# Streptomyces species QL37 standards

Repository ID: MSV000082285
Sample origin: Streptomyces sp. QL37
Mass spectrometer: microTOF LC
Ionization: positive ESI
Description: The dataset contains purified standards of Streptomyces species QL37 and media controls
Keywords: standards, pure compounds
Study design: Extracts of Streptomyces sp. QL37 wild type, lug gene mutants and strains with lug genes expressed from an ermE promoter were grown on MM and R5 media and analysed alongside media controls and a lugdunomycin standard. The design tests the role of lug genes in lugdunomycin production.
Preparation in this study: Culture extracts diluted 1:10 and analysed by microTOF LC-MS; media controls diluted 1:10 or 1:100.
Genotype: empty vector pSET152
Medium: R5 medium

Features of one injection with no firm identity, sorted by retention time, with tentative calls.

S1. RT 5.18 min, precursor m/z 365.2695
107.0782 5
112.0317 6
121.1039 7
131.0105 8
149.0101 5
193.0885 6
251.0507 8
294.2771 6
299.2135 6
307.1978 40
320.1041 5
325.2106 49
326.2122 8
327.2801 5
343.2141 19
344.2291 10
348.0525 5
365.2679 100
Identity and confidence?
Ion formula probably C20H38NaO4+. Another ion of the same compound would help confirm this. Some main peaks are unassigned, so the spectrum may be mixed.

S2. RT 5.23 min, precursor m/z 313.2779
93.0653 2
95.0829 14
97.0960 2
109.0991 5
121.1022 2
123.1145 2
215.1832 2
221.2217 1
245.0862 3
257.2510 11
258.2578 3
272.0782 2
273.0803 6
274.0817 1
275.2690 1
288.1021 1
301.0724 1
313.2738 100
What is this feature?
Ion formula probably C19H37O3+. This scan alone may not settle the call.

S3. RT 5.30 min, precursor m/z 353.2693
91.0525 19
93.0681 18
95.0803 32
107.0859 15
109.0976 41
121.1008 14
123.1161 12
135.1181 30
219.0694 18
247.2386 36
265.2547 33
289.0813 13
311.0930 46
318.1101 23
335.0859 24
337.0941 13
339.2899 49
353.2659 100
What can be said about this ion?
The ion is C19H38NaO4+. Another ion of the same compound would help confirm this.

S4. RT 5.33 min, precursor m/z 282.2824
91.0528 23 C7H7+
93.0670 45
95.0842 61 C7H11+
97.0612 75
97.0998 40 C7H13+
100.0736 64
107.0822 100
109.0986 53
111.0825 26
121.1011 55 C9H13+
125.0974 32 C8H13O+
135.1170 22 C10H15+
240.2684 91 C16H34N+
243.2285 31
247.2489 48
264.2753 25
265.2525 68 C18H33O+
282.2816 85 precursor
What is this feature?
Ion formula probably C18H36NO+. This scan alone may not settle the call.

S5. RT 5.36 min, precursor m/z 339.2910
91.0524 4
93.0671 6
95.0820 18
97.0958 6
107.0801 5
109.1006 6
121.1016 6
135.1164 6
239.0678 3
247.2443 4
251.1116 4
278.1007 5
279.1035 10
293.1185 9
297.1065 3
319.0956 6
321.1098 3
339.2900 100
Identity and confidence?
Ion formula probably C21H39O3+.

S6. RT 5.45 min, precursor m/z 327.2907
89.0577 1
93.0664 2
95.0836 18 C7H11+
97.0948 2
107.0861 2 C8H11+
109.1008 12 C8H13+
110.1064 2
111.1100 2
123.1143 5
124.1196 1
215.2089 2
235.2344 2
253.2475 1
269.2992 2
271.2646 20 C17H35O2+
272.2721 5
289.2776 2
327.2897 100
Best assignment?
Ion formula probably C20H39O3+.

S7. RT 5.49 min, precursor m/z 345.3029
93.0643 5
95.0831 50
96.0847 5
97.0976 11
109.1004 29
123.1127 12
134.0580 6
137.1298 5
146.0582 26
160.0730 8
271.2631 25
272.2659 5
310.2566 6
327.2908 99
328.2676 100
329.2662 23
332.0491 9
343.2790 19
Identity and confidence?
The ion is C20H41O4+.

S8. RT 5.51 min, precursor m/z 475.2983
251.0480 100
252.0520 12
307.1114 94 C16H20O4P+
308.1138 19
363.1741 89 C20H28O4P+
364.1751 22
419.2355 5 C24H36O4P+
What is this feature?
The ion is C28H44O4P+. Class: Organic phosphoric acids and derivatives.
